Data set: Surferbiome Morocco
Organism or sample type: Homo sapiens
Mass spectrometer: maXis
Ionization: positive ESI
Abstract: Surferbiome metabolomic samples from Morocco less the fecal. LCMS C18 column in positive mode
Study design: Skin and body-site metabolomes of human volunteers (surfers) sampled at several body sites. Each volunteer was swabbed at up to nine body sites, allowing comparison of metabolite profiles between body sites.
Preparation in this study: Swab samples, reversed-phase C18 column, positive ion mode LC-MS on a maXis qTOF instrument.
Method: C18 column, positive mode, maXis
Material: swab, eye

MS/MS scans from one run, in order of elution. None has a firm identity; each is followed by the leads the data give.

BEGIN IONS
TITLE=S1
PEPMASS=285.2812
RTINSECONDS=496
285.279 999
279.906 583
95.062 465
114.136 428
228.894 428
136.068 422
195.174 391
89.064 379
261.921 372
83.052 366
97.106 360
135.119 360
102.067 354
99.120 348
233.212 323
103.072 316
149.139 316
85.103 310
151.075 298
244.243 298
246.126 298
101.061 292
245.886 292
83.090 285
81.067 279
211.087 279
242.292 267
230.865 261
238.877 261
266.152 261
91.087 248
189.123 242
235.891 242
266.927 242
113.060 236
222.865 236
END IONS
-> Tentative composition C18H37O2+. Much of the strong signal is not assigned to this ion.

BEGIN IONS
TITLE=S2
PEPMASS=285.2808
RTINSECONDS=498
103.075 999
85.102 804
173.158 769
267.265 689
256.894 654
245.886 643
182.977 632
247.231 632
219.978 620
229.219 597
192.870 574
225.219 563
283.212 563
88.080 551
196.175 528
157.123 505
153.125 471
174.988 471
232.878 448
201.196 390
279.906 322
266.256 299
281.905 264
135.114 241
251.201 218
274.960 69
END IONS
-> Losses from the precursor: C4H8 to 229.219. By mass alone: 85.102 C6H13+.

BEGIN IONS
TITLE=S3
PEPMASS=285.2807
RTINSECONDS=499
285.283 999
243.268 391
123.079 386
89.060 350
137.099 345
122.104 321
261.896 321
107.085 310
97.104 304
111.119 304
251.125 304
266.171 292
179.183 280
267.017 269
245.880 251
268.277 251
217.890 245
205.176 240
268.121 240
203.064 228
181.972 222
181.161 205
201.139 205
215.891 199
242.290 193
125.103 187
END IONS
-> Tentative composition C18H37O2+. Much of the strong signal is not assigned to this ion.

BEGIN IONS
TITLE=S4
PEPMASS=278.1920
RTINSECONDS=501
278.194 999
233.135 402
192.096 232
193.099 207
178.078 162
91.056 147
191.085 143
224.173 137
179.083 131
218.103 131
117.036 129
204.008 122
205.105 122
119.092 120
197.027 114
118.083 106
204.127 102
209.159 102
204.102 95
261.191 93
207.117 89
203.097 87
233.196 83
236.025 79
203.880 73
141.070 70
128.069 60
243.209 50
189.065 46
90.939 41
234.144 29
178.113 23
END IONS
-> Tentative composition C20H24N+.

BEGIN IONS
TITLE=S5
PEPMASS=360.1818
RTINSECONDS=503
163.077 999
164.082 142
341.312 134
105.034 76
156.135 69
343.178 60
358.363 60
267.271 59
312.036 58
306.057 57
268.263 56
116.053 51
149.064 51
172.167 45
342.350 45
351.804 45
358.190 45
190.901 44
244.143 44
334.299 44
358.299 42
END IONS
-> Tentative composition C20H26NO5+. (p = 0.80).
Fragment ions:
- 163.077 C10H11O2+
- 105.034 C7H5O+

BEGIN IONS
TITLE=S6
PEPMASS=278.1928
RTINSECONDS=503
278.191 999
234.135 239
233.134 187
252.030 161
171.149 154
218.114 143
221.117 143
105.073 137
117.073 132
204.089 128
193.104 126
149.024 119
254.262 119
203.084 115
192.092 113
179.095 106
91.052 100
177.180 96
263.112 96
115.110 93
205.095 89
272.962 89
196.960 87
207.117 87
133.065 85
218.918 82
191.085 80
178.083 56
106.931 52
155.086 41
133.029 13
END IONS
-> Tentative composition C20H24N+. Much of the strong signal is not assigned to this ion.

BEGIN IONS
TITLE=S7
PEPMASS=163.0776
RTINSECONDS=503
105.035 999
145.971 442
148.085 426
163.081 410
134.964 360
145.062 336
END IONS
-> Tentative composition C10H11O2+. A better scan would help confirm this.

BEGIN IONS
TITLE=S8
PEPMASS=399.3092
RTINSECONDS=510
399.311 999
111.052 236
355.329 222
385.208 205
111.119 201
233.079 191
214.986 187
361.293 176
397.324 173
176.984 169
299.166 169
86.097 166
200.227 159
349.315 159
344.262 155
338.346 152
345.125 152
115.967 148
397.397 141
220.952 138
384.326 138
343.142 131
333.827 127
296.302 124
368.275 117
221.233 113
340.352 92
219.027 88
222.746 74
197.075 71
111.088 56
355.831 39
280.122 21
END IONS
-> By mass alone: 111.119 C8H15+, 86.097 C5H12N+.

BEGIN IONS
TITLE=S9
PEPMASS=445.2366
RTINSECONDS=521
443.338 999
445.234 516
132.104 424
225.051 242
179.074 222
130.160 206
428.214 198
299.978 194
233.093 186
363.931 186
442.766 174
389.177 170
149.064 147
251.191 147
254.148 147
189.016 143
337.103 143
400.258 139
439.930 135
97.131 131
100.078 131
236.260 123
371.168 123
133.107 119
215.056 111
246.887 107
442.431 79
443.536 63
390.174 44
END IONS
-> Losses from the precursor: C4H8 to 389.177. By mass alone: 130.160 C8H20N+, 100.078 C5H10NO+.

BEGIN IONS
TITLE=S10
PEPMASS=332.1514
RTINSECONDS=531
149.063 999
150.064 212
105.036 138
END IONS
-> The ion is C18H22NO5+. A better scan would help confirm this. Much of the strong signal is not assigned to this ion.

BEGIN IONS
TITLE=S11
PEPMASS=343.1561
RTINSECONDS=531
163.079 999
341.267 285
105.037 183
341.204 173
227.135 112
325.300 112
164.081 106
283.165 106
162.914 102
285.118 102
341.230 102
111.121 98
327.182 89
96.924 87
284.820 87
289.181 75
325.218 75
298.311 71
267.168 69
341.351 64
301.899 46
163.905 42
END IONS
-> Tentative composition C20H23O5+. Much of the strong signal is not assigned to this ion.

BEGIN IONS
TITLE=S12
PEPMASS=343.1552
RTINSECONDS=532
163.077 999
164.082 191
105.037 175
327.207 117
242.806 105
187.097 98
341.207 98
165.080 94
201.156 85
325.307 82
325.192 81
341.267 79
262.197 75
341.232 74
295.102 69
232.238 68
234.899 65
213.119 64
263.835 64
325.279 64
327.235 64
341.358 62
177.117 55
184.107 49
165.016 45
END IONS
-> Tentatively Di(propylene glycol) dibenzoate, CC(COCC(C)OC(=O)c1ccccc1)OC(=O)c1ccccc1 (C20H22O5, [M+H]+). (p = 0.54).
Fragment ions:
- 187.097 C9H15O4+
- 163.077 C10H11O2+
Chance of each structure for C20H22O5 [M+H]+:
- Di(propylene glycol) dibenzoate, CC(COCC(C)OC(=O)c1ccccc1)OC(=O)c1ccccc1 0.54
- 2-(2-benzoyloxypropoxy)propyl benzoate, CC(COC(=O)c1ccccc1)OCC(C)OC(=O)c1ccccc1 0.05
- none of these 0.41

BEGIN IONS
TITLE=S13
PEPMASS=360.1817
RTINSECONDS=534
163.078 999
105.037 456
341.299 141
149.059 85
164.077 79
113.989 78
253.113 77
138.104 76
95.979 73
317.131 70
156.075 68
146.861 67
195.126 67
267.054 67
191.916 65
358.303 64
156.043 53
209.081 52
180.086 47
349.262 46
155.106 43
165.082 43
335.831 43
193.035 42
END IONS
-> Tentative composition C20H26NO5+. (p = 0.81).
Fragment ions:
- 209.081 C11H13O4+
- 195.126 C8H19O5+
- 180.086 C6H14NO5+
- 163.078 C10H11O2+

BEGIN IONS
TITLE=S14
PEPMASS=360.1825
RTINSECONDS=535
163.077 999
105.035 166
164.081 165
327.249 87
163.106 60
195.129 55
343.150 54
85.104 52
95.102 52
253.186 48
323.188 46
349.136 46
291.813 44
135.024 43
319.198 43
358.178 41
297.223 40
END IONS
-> Tentative composition C20H26NO5+. A better scan would help confirm this. (p = 0.89).
Fragment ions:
- 163.077 C10H11O2+
- 105.035 C7H5O+

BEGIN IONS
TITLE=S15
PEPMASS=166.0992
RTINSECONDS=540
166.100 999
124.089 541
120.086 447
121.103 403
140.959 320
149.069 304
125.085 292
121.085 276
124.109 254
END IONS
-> Tentative composition C8H12N3O+. A better scan would help confirm this.

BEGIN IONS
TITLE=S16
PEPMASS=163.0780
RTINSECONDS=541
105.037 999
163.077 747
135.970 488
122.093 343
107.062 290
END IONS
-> Tentative composition C10H11O2+. A better scan would help confirm this. Much of the strong signal is not assigned to this ion.
